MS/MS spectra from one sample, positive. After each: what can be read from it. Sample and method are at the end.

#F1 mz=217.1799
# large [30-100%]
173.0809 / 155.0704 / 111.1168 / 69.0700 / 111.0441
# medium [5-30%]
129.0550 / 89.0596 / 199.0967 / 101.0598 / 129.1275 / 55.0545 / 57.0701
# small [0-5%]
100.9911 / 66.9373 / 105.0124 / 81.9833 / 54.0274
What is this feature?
C12H25O3+; most likely C12H24O3 as [M+H]+. No structure assigned. RT = 217 s

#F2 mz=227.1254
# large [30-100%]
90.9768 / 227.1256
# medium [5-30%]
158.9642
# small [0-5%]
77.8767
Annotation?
Ion formula C10H20NaO4+; adduct and structure open. This ion alone may not settle the call. Much of the strong signal is not assigned to this ion. RT = 218 s

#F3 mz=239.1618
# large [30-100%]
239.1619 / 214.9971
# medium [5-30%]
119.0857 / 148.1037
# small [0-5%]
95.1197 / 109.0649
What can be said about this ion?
Tentative composition C12H24NaO3+. This ion alone may not settle the call. RT = 218 s

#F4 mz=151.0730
# large [30-100%]
107.0856 [C8H11+ (CO2 lost)] / 109.0649 [C7H9O+ (C2H2O lost)] / 89.0598 / 109.1013
# medium [5-30%]
151.0752 [C9H11O2+ precursor] / 123.0803 [C8H11O+ (CO lost)] / 133.1011 / 93.0700 [C7H9+ (C2H2O2 lost)] / 105.0700 [C8H9+ (CH2O2 lost)] / 123.1170 / 81.0700 [C6H9+ (C3H2O2 lost)] / 95.0493 [C6H7O+ (C3H4O lost)] / 95.0856 [C7H11+ (C2O2 lost)] / 91.0544 [C7H7+ (C2H4O2 lost)] / 133.0650 [C9H9O+ (H2O lost)]
# small [0-5%]
108.9548
Annotation?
C9H11O2+; most likely C9H10O2 as [M+H]+. No structure assigned. (p = 0.78). RT = 219 s

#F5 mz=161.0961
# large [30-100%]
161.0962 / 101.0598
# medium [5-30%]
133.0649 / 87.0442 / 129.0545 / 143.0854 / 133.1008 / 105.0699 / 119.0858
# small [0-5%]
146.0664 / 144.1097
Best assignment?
Tentative composition C11H13O+. Possibly formed in the source. RT = 221 s

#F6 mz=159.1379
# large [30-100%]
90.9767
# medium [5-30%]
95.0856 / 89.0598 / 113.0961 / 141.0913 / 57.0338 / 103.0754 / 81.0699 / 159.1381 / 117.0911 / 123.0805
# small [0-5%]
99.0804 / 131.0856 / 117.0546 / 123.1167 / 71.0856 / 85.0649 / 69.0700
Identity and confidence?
C9H19O2+; most likely C9H18O2 as [M+H]+. No structure assigned. Much of the strong signal is not assigned to this ion. RT = 221 s

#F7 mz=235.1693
# large [30-100%]
235.1694 [C15H23O2+ precursor]
# medium [5-30%]
179.1065 [C11H15O2+ (C4H8 lost)]
# small [0-5%]
217.1951 / 101.0600 [C5H9O2+] / 90.8940 / 180.9953 / 57.0702 [C4H9+] / 200.1477 / 90.9768 / 150.8625 / 92.0529
What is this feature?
Tentative composition C15H23O2+. This scan alone may not settle the call. (p = 0.86). RT = 222 s.
Possible structures for C15H22O2 [M+H]+ (probability): 3,5-Di-tert-butylsalicylaldehyde, CC(C)(C)c1cc(C=O)c(O)c(C(C)(C)C)c1 (0.11); 3,5-Ditert-butyl-4-hydroxybenzaldehyde, CC(C)(C)c1cc(C=O)cc(C(C)(C)C)c1O (0.05); none of these (0.84)

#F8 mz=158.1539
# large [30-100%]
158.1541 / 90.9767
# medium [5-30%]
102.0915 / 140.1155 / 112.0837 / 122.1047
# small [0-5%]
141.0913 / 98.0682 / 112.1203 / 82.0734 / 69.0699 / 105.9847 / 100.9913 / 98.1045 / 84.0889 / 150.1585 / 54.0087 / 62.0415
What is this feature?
Tentative composition C9H20NO+. This scan alone may not settle the call. RT = 222 s

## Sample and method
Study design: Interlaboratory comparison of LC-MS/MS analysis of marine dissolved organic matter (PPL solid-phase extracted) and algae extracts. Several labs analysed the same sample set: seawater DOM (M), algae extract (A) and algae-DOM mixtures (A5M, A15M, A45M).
Run type: pooled QC
Method: laboratory 24
Data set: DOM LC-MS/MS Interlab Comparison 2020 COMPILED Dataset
